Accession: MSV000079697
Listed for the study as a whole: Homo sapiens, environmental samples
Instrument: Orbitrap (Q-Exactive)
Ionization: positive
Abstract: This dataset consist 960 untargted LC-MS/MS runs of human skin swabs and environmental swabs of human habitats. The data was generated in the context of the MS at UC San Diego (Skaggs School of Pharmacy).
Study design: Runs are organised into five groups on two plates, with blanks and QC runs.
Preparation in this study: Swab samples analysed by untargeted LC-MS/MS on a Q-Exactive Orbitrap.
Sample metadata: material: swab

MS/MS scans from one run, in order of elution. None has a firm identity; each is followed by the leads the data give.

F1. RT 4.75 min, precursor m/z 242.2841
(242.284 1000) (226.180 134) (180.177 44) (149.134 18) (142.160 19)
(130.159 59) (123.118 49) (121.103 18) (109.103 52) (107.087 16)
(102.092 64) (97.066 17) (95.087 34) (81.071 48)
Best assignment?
Best ion formula, uncertain: C16H36N+.

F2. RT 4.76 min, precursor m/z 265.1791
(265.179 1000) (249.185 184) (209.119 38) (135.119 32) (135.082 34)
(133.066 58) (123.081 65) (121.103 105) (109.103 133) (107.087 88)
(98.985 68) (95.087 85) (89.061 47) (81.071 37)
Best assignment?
Best ion formula, uncertain: C16H25O3+.

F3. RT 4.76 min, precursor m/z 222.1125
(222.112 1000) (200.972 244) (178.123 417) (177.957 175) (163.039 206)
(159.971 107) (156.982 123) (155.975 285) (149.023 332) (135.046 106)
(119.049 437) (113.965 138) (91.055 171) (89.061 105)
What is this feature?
Best ion formula, uncertain: C12H16NO3+.

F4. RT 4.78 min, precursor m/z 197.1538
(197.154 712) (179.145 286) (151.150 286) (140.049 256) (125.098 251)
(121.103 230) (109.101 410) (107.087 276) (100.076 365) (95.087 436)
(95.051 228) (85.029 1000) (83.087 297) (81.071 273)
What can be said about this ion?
The ion is C12H21O2+. This scan alone may not settle the call.

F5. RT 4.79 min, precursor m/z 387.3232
(369.317 79) (351.305 86) (331.134 35) (193.161 28) (175.017 70)
(173.083 44) (138.129 37) (123.117 256) (116.091 79) (116.072 120)
(115.087 1000)[C5H11N2O+] (115.040 34) (95.087 32) (81.071 139)[C6H9+]
Best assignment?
Best ion formula, uncertain: C21H43N2O4+. This scan alone may not settle the call. (p = 0.81)

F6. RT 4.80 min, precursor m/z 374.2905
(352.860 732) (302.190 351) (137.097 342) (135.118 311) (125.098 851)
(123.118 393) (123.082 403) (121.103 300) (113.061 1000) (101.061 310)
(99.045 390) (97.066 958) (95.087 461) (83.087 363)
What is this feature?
Best ion formula, uncertain: C20H40NO5+.

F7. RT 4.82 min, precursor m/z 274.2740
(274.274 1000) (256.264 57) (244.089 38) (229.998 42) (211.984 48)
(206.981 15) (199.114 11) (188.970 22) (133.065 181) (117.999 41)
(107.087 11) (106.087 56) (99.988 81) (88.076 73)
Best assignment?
The ion is C16H36NO2+.

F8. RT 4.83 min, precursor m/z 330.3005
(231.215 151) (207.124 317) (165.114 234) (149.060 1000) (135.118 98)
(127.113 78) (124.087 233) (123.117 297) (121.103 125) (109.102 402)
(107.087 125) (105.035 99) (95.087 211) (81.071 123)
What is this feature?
Best ion formula, uncertain: C19H40NO3+.

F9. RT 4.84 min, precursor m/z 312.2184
(267.195 355)[C16H27O3+ loss of CH3NO] (239.131 115) (195.105 109) (183.065 318)[C9H11O4+] (165.130 134)
(165.055 1000)[C9H9O3+] (149.062 235) (123.117 165) (123.044 298)[C7H7O2+] (121.101 170)[C9H13+]
(109.101 324)[C8H13+] (107.087 113) (95.087 130) (83.087 107)
What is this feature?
Best ion formula, uncertain: C17H30NO4+. This scan alone may not settle the call. (p = 0.81)

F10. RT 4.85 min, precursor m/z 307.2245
(307.224 1000)[C17H32NaO3+ precursor] (291.198 116) (286.113 41) (263.204 63) (250.190 137)
(249.183 737)[C14H26NaO2+ loss of C3H6O] (235.063 47) (125.097 58)[C8H13O+] (109.103 64) (107.087 53)
(99.082 48) (97.066 49)[C6H9O+] (95.087 69)[C7H11+] (85.066 44)
What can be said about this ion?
Best ion formula, uncertain: C17H32NaO3+. (p = 0.63).
Chance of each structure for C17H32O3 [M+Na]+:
- 2-tetradecyloxirane-2-carboxylic acid, CCCCCCCCCCCCCCC1(C(=O)O)CO1: 23%
- methyl 3-oxohexadecanoate, CCCCCCCCCCCCCC(=O)CC(=O)OC: 4%
- C=CC(C)(O)CC1OC(C)(C)OC1CCCCCCC: 4%
- something else: 69%

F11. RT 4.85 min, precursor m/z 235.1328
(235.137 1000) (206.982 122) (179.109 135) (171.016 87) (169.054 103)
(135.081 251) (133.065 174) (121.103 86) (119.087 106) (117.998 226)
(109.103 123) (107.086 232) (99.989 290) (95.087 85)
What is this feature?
Small ions: 107.086 C8H11+.

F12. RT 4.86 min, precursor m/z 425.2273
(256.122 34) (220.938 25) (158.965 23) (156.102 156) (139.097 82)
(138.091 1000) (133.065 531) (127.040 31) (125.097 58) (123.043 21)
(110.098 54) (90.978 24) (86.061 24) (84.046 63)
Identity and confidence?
Best ion formula, uncertain: C24H34NaO5+. Another ion of the same compound would help confirm this. Much of the strong signal is not assigned to this ion.

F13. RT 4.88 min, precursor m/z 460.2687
(417.217 26) (416.214 56) (282.141 29) (281.138 17) (147.065 21)
(136.084 130) (135.080 238)[C9H11O+] (133.065 20) (129.055 30) (121.092 49)
(120.089 538) (119.086 1000)[C9H11+] (108.089 24) (107.086 56)[C8H11+]
What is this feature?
Best ion formula, uncertain: C26H38NO6+. This scan alone may not settle the call. (p = 0.86)

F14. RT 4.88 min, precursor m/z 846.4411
(416.215 56) (415.211 187)[C24H31O6+] (281.138 56)[C15H21O5+] (147.065 26) (136.084 26)
(135.080 288)[C9H11O+] (133.065 18) (129.055 32) (120.089 95) (119.086 1000)[C9H11+]
(111.044 16) (107.086 51)[C8H11+] (91.055 17) (83.050 10)
What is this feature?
Best ion formula, uncertain: C48H64NO12+. Another ion of the same compound would help confirm this. (p = 0.72)

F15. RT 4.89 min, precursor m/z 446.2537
(415.211 41)[C24H31O6+ loss of CH5N] (297.133 47)[C15H21O6+] (281.138 31) (279.122 42)[C15H19O5+] (151.075 28)
(147.065 38) (136.084 33) (135.080 320)[C9H11O+] (133.065 376)[C9H9O+] (129.055 51)[C6H9O3+]
(120.089 107) (119.086 1000)[C9H11+] (111.044 31) (107.086 83)[C8H11+]
Which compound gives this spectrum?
C25H36NO6+; most likely C25H32O6 as [M+NH4]+. No structure assigned. (p = 0.88).
Chance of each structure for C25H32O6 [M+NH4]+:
- Cc1ccc(C2OC(C(O)CO)C3OC(c4ccc(C)c(C)c4)OC(C)C3O2)cc1C: 13%
- Cc1ccc(C2OC3COC(c4ccc(C(C)C)cc4)OC3C(C(O)CO)O2)cc1C: 9%
- Cc1ccc(C2OCC3OC(c4ccc(C(C)C)cc4)OC(C(O)CO)C3O2)cc1C: 5%
- something else: 73%

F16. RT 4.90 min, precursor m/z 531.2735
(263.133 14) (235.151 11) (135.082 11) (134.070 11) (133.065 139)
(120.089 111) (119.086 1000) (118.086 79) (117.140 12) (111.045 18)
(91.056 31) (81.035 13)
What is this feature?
Small ions: 119.086 C9H11+, 118.086 C5H12NO2+.

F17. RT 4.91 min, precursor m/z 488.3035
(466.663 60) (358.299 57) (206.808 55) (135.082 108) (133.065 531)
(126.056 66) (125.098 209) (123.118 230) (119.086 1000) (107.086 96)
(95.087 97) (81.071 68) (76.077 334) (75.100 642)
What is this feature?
Small ions: 119.086 C9H11+, 107.086 C8H11+.

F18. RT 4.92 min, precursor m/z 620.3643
(585.338 137) (568.332 126)[C26H50NO12+ loss of C4H4] (567.317 228)[C30H47O10+ loss of 2 H2O + NH3] (416.236 228) (415.232 701)[C21H35O8+]
(398.232 115)[C21H34O7+•] (397.222 683)[C21H33O7+] (228.135 146) (227.127 1000)[C12H19O4+] (189.112 545)[C9H17O4+]
(171.102 152)[C9H15O3+] (153.093 177) (125.098 514) (97.102 349)[C7H13+]
What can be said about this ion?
Best ion formula, uncertain: C30H54NO12+.

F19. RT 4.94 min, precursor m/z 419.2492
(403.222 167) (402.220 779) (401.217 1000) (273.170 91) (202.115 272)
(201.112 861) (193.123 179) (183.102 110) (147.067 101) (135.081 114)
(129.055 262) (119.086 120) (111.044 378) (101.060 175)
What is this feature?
Small ions: 119.086 C9H11+, 111.044 C6H7O2+, 101.060 C5H9O2+.

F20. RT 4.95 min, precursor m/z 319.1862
(170.117 333)[C9H16NO2+] (140.120 143) (125.096 579)[C8H13O+] (124.120 134) (123.117 1000)
(122.109 384) (115.039 137)[C5H7O3+] (112.089 95) (107.086 259)[C8H11+] (86.061 294)[C4H8NO+]
(84.045 797)[C4H6NO+] (83.086 113)[C6H11+] (83.050 348)[C5H7O+] (81.070 101)[C6H9+]
Best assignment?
C14H27N2O6+; most likely C14H23NO6 as [M+NH4]+. No structure assigned. Another ion of the same compound would help confirm this. (p = 0.90)

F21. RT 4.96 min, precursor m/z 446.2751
(232.118 121)[C10H18NO5+] (159.067 168)[C10H9NO+•] (149.060 176)[C9H9O2+] (135.081 401)[C9H11O+] (133.065 744)[C9H9O+]
(124.112 206) (123.118 67) (120.089 125) (119.086 1000)[C9H11+] (115.039 100)[C5H7O3+]
(107.086 93)[C8H11+] (100.077 160) (99.046 68) (97.030 125)
What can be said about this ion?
Best ion formula, uncertain: C22H40NO8+. This scan alone may not settle the call. (p = 0.70)

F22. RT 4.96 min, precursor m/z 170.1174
(170.117 348)[C9H16NO2+ precursor] (130.061 175) (125.096 326)[C8H13O+ loss of CH3NO] (123.117 609) (122.109 182)
(109.102 158)[C8H13+ loss of CH3NO2] (107.086 876)[C8H11+ loss of CH5NO2] (99.068 152) (89.071 1000) (86.061 446)[C4H8NO+ loss of C5H8O]
(84.045 413)[C4H6NO+ loss of C5H10O] (83.086 365)[C6H11+ loss of C3H5NO2] (83.050 358)[C5H7O+ loss of C4H9NO] (81.070 419)[C6H9+ loss of C3H7NO2]
Annotation?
C9H16NO2+; most likely C9H15NO2 as [M+H]+. No structure assigned. (p = 0.89)

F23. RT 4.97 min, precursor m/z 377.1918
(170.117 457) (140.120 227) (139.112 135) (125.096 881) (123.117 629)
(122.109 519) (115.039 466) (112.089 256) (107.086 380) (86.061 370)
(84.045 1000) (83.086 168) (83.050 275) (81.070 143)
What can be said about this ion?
Small ions: 115.039 C5H7O3+, 107.086 C8H11+, 86.061 C4H8NO+, 84.045 C4H6NO+, 83.086 C6H11+, 83.050 C5H7O+, 81.070 C6H9+. Ranked ion formulas (unconfirmed): C16H29N2O8+ (94% of fragment height).

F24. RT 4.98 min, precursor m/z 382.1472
(382.147 276)[C16H25NNaO8+ precursor] (337.123 19) (336.149 63) (335.146 286) (214.040 90)
(213.037 1000)[C7H10NaO6+] (179.068 13) (137.057 31) (135.078 19) (133.064 13)
(123.117 54) (123.042 37) (121.063 46)[C6H10NaO+] (81.070 27)
Annotation?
Best ion formula, uncertain: C16H25NNaO8+. (p = 0.64)

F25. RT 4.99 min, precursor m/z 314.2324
(233.063 66) (184.134 36) (150.063 106) (149.060 1000)[C9H9O2+] (135.119 51)
(123.117 103) (109.103 72) (107.087 24) (105.034 218)[C7H5O+] (102.093 125)
(95.087 74) (93.071 26) (83.087 39) (81.071 73)
Annotation?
Best ion formula, uncertain: C17H32NO4+. This scan alone may not settle the call. (p = 0.79)

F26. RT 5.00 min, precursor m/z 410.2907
(410.290 681)[C23H40NO5+ precursor] (310.201 145)[C17H28NO4+] (270.174 145) (195.138 101)[C12H19O2+] (157.142 105)
(156.138 1000)[C9H18NO+] (142.123 167)[C8H16NO+] (138.128 265)[C9H16N+] (133.065 356)[C9H9O+] (123.117 121)
(121.101 84)[C9H13+] (100.076 830)[C5H10NO+] (82.066 110)[C5H8N+] (81.070 281)[C6H9+]
Best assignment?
Tentatively the lipid FA 18:2 amide of glutamic acid (C23H39NO5, [M+H]+). This scan alone may not settle the call. (p = 0.51)

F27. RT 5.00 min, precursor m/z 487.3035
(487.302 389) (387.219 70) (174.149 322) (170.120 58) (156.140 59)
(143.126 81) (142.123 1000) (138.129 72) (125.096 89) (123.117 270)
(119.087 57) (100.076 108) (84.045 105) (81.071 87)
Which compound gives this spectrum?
Best ion formula, uncertain: C27H44NaO6+. The call may need more than this one scan. Much of the strong signal is not assigned to this ion.

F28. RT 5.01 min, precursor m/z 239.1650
(239.164 1000)[C14H23O3+ precursor] (195.125 120) (163.078 151) (137.096 443)[C9H13O+] (133.086 198)
(123.118 118) (123.082 101) (121.103 114) (109.102 328)[C8H13+] (105.034 224)[C7H5O+]
(95.086 237)[C7H11+] (89.060 294) (83.087 132) (81.070 176)[C6H9+]
Best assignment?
Best ion formula, uncertain: C14H23O3+. (p = 0.84)

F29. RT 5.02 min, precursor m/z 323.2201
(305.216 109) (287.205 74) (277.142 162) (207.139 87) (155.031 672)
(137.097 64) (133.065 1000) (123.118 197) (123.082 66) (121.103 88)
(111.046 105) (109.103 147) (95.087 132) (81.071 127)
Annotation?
Best ion formula, uncertain: C19H31O4+. This scan alone may not settle the call. Much of the strong signal is not assigned to this ion.
